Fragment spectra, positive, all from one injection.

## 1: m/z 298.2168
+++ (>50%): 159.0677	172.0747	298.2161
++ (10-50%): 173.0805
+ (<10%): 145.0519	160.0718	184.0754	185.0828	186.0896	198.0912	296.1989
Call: Tentatively CCCCCCCCC=CCc1cc(=O)c2ccccc2[nH]1 or a related isomer (C20H27NO, [M+H]+). RT 4.8 min.
Candidates for C20H27NO [M+H]+, with the chance of each: CCCCCCCCC=CCc1cc(=O)c2ccccc2[nH]1, p=0.52; 2-[(E)-dec-1-enyl]-1-methylquinolin-4-one, CCCCCCCCC=Cc1cc(=O)c2ccccc2n1C, p=0.06; 2-octyl-1-prop-1-enylquinolin-4-one, CC=Cn1c(CCCCCCCC)cc(=O)c2ccccc21, p=0.04; something else, p=0.38
Fragment ions: 298.2161 C20H28NO+ (precursor); 198.0912 C13H12NO+; 186.0896 C12H12NO+; 184.0754 C12H10NO+; 172.0747 C11H10NO+

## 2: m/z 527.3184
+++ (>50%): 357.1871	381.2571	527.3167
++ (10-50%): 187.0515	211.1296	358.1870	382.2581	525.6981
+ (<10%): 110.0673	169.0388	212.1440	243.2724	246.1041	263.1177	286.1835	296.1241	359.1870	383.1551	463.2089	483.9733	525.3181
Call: Tentatively Rha-C10-C10, CCCCCCCC(CC(=O)O)OC(=O)CC(CCCCCCC)OC1OC(C)C(O)C(O)C1O or a related isomer (C26H48O9, [M+Na]+). A better scan would help confirm this. RT 4.8 min.
Candidates for C26H48O9 [M+Na]+, with the chance of each: Rha-C10-C10, CCCCCCCC(CC(=O)O)OC(=O)CC(CCCCCCC)OC1OC(C)C(O)C(O)C1O, p=0.50; CC1OC(OCCCCCCCCCC(=O)OCCCCCCCCCC(=O)O)C(O)C(O)C1O, p=0.03; something else, p=0.47
Fragment ions: 527.3167 C26H48NaO9+ (precursor); 381.2571 C20H38NaO5+

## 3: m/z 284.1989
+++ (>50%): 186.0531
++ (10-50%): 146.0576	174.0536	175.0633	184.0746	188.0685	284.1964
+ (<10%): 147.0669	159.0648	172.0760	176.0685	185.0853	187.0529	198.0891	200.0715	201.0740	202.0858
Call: Probably not a sample metabolite as such: calcium adduct ion, CaC13H30N3O+. RT 4.8 min.

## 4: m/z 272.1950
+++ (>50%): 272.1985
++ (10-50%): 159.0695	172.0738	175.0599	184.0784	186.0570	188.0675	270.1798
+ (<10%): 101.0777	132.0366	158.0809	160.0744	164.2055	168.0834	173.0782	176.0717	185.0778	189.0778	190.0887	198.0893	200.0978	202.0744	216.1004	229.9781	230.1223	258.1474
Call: Probably not a sample metabolite as such: magnesium adduct ion, MgC13H27N3Na+. RT 4.8 min.

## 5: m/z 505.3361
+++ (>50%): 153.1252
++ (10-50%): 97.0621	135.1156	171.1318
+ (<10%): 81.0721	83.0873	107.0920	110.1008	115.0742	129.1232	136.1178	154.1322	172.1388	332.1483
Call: Likely Rha-C10-C10, CCCCCCCC(CC(=O)O)OC(=O)CC(CCCCCCC)OC1OC(C)C(O)C(O)C1O or a close isomer (C26H48O9, [M+H]+). A better scan would help confirm this. RT 4.8 min.
Candidates for C26H48O9 [M+H]+, with the chance of each: Rha-C10-C10, CCCCCCCC(CC(=O)O)OC(=O)CC(CCCCCCC)OC1OC(C)C(O)C(O)C1O, p=0.73; something else, p=0.27
Fragment ions: 153.1252 C10H17O+; 135.1156 C10H15+; 115.0742 C6H11O2+

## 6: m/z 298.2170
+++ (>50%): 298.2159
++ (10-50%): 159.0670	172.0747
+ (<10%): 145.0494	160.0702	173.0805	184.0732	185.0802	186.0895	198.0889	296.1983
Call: Tentatively CCCCCCCCC=CCc1cc(=O)c2ccccc2[nH]1 or a related isomer (C20H27NO, [M+H]+). RT 4.8 min.
Candidates for C20H27NO [M+H]+, with the chance of each: CCCCCCCCC=CCc1cc(=O)c2ccccc2[nH]1, p=0.53; 2-[(E)-dec-1-enyl]-1-methylquinolin-4-one, CCCCCCCCC=Cc1cc(=O)c2ccccc2n1C, p=0.06; 2-octyl-1-prop-1-enylquinolin-4-one, CC=Cn1c(CCCCCCCC)cc(=O)c2ccccc21, p=0.04; something else, p=0.37
Fragment ions: 298.2159 C20H28NO+ (precursor); 198.0889 C13H12NO+; 186.0895 C12H12NO+; 184.0732 C12H10NO+; 172.0747 C11H10NO+

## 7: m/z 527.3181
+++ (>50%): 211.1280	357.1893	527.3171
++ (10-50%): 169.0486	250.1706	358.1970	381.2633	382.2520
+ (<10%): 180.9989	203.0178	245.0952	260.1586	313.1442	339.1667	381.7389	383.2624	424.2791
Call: Likely Rha-C10-C10, CCCCCCCC(CC(=O)O)OC(=O)CC(CCCCCCC)OC1OC(C)C(O)C(O)C1O or a close isomer (C26H48O9, [M+Na]+). RT 4.8 min.
Candidates for C26H48O9 [M+Na]+, with the chance of each: Rha-C10-C10, CCCCCCCC(CC(=O)O)OC(=O)CC(CCCCCCC)OC1OC(C)C(O)C(O)C1O, p=0.77; something else, p=0.23
Fragment ions: 527.3171 C26H48NaO9+ (precursor); 383.2624 C18H39O8+; 339.1667 C14H27O9+; 211.1280 C10H20NaO3+; 180.9989 C4H5O8+; 169.0486 C8H9O4+

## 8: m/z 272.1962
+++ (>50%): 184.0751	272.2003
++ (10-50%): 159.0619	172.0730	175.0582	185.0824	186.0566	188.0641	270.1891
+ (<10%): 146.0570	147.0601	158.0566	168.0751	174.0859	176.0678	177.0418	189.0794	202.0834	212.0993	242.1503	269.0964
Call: Probably not a sample metabolite as such: magnesium adduct ion, MgC13H27N3Na+. A better scan would help confirm this. RT 4.9 min.

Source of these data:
Organism: Pseudomonas aeruginosa
MS platform: microTOF LC
Preparation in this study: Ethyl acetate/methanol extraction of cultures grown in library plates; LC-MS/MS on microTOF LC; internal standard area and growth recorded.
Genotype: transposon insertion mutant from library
Strain: PA14
Extract: ethyl acetate/methanol
Title: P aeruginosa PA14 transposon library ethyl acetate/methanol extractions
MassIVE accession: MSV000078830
